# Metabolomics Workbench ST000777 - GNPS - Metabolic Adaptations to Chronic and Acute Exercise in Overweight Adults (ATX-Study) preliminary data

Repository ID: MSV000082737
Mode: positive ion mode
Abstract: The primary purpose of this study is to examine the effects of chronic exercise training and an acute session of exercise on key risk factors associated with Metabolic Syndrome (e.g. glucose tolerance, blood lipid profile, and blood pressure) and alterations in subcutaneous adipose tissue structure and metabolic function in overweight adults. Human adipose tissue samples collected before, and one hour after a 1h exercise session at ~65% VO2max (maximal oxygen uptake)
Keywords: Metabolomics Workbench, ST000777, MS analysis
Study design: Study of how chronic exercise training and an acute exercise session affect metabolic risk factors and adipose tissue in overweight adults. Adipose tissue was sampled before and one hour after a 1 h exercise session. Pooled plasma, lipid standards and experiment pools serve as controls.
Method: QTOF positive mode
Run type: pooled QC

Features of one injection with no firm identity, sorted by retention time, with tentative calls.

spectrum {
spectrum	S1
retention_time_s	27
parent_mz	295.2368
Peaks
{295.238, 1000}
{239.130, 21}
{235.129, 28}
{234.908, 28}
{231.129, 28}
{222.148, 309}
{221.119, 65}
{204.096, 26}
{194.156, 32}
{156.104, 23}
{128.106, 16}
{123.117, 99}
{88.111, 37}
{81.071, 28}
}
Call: Tentative formulas, best first: C17H31N2O2+ 0.32. Small ions: 123.117 C9H15+, 88.111 C5H14N+.

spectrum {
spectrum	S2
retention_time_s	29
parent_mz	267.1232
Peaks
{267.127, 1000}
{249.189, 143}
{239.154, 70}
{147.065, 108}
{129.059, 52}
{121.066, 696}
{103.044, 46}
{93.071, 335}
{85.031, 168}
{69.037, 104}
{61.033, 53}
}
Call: Mass differences fit C6H10O4 to 121.066. Small ions: 93.071 C7H9+.

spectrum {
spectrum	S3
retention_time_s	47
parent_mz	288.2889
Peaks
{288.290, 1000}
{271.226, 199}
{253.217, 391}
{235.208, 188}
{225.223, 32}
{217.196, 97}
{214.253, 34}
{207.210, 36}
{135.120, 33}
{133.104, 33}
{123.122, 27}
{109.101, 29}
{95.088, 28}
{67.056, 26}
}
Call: No confident match or formula.

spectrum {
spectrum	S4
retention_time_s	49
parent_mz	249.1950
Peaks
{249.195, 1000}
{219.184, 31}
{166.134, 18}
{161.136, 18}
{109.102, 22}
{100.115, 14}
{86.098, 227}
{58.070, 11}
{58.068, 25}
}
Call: [M+H]+ of C15H24N2O; best candidate, uncertain: Trimecaine, CCN(CC)CC(=O)Nc1c(C)cc(C)cc1C.

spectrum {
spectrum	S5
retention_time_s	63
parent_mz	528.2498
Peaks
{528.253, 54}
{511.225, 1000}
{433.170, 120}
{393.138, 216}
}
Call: Tentative formulas, best first: C28H38N3O5S+ 0.17; C31H34N3O5+ 0.10. Mass differences fit NH3 to 511.225.

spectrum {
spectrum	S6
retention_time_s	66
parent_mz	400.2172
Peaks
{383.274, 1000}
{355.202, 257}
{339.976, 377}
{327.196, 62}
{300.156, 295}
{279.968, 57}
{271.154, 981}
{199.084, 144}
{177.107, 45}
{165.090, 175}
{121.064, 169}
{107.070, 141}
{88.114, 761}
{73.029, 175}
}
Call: Small ions: 107.070 C4H11O3+, 73.029 C3H5O2+.

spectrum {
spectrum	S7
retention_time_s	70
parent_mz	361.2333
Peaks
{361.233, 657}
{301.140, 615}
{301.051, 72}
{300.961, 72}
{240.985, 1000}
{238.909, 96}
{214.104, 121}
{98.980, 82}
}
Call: Tentative composition C20H34NaO4+. Another ion of the same compound would help confirm this. Much of the strong signal is not assigned to this ion.

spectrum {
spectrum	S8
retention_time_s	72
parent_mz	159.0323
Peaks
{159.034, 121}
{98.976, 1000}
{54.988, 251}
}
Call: Likely inorganic or metal-containing ion.

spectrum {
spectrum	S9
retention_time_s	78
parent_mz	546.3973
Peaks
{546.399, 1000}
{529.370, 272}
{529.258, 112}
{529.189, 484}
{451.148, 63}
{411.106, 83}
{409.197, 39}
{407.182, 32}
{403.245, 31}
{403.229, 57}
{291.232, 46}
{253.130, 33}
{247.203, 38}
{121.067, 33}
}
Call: Ion formula C29H56NO8+; adduct and structure open. A better scan would help confirm this.

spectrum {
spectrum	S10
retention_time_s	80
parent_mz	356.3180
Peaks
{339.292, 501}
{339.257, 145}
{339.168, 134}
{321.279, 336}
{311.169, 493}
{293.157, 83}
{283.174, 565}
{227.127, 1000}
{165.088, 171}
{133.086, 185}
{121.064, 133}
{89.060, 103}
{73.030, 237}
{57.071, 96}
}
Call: Mass differences fit NH3 to 339.292. Small ions: 89.060 C4H9O2+, 57.071 C4H9+.

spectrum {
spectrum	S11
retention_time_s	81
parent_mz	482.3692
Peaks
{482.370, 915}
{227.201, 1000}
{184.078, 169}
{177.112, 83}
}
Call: Tentative composition C24H52NO8+. A better scan would help confirm this.
Structure candidates for C24H48O8 [M+NH4]+, most likely first: CCCCCCCCCCCC(=O)OCCOCCOCCOCCOCCOCCO: 41%; something else: 59%
Assigned peaks: 177.112 C8H17O4+; 227.201 C14H27O2+; 482.370 C24H52NO8+ precursor

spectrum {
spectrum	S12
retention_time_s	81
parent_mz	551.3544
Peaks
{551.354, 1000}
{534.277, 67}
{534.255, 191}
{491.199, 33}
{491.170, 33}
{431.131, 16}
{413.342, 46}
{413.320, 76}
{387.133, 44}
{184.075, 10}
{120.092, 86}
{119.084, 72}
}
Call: Tentative composition C29H52NaO8+. Another ion of the same compound would help confirm this.

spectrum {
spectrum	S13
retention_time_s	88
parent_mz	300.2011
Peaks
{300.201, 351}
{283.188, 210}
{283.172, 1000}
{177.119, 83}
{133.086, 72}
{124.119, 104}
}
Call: Ion formula C12H30NO7+; adduct and structure open. A better scan would help confirm this.

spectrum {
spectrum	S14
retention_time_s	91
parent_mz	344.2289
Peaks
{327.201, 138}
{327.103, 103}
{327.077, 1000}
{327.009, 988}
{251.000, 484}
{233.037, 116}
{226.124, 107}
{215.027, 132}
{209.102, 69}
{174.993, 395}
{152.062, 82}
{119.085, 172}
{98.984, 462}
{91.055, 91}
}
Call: Small ions: 119.085 C9H11+, 91.055 C7H7+.

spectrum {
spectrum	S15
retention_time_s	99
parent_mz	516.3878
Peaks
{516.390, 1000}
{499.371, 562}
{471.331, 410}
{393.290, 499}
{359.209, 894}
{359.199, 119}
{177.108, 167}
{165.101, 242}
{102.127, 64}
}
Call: Mass differences fit C2H7N to 471.331. Small ions: 102.127 C6H16N+.

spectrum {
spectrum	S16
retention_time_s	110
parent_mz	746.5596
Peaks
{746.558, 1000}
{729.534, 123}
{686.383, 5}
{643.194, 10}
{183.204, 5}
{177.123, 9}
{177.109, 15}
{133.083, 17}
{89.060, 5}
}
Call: Tentative composition C37H80NO13+. This spectrum alone may not be enough to confirm it.
Structure candidates for C37H76O13 [M+NH4]+, most likely first: CCCCCCCCCCCCCOCCOCCOCCOCCOCCOCCOCCOCCOCCOCCOCCOCCO: 17%; something else: 83%
Assigned peaks: 89.060 C4H9O2+; 729.534 C37H77O13+ loss of NH3; 746.558 C37H80NO13+ precursor

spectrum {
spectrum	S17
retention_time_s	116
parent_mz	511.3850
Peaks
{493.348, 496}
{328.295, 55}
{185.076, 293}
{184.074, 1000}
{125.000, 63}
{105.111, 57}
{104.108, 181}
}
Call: Likely formula C25H52NO6P ([M+NH4]+, ion C25H56N2O6P+). Likely class: Glycerophospholipids.
Assigned peaks: 125.000 C2H6O4P+; 184.074 C5H15NO4P+

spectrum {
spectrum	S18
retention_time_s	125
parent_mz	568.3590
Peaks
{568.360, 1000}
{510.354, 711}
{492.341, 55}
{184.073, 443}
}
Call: Tentative formulas, best first: C32H51NNaO6+ 0.09.

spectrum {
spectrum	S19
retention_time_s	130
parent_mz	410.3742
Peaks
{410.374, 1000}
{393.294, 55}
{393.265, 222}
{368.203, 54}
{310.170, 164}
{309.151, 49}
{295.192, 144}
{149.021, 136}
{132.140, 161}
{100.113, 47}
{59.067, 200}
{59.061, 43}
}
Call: Small ions: 100.113 C6H14N+, 59.061 C2H7N2+.

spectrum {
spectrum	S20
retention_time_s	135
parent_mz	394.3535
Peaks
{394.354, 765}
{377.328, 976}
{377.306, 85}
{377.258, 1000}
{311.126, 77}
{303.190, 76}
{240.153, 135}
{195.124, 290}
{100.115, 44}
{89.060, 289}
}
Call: Tentative composition C21H48NO5+. A better scan would help confirm this.

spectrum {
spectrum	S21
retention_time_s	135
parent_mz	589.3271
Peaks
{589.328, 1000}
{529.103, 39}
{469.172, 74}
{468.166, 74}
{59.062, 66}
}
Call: Tentative composition C35H45N2O6+. Another ion of the same compound would help confirm this.

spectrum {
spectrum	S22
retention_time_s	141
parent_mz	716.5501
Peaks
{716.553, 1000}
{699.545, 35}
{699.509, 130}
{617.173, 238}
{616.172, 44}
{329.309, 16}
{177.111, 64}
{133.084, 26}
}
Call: Tentative composition C36H78NO12+. This spectrum alone may not be enough to confirm it.

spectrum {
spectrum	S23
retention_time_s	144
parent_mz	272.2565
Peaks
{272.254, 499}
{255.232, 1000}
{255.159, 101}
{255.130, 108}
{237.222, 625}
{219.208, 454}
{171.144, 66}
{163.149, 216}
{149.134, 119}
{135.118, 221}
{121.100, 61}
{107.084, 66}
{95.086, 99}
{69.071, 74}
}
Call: Tentative composition C16H34NO2+. A better scan would help confirm this.
Assigned peaks: 95.086 C7H11+; 135.118 C10H15+; 237.222 C16H29O+ loss of H2O + NH3; 255.232 C16H31O2+ loss of NH3

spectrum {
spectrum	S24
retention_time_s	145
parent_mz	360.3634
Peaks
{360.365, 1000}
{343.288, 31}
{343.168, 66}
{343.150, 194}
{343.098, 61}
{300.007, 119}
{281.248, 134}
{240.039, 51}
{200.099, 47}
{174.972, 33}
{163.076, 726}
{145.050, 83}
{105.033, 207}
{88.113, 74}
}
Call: Tentative composition C25H46N+. A better scan would help confirm this. Much of the strong signal is not assigned to this ion.

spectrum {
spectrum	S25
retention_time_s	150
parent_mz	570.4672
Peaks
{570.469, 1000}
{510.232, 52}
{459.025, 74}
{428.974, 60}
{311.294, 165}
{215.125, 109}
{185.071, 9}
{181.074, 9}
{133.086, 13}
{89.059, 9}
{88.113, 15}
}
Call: Small ions: 89.059 C4H9O2+, 88.113 C5H14N+.

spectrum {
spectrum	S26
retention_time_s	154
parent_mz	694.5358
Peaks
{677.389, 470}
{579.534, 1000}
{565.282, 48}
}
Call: Tentative composition C37H77NO8P+.

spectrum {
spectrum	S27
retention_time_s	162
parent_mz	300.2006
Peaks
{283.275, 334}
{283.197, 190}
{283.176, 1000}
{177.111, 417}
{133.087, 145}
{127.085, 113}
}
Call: Mass differences fit NH3 to 283.176.

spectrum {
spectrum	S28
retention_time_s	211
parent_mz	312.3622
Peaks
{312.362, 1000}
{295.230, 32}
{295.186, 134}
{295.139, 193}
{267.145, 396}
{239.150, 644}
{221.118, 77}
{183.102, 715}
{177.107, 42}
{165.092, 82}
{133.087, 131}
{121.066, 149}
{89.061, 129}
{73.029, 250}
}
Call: Small ions: 89.061 C4H9O2+, 73.029 C3H5O2+. Commonly read as 89.061 (polyethylene glycol unit), though other structures fit.

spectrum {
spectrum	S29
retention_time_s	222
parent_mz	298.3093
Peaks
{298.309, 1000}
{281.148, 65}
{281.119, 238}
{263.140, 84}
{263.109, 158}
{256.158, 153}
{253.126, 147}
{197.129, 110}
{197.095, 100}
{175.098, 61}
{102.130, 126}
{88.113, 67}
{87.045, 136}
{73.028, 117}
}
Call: Tentative composition C19H40NO+.
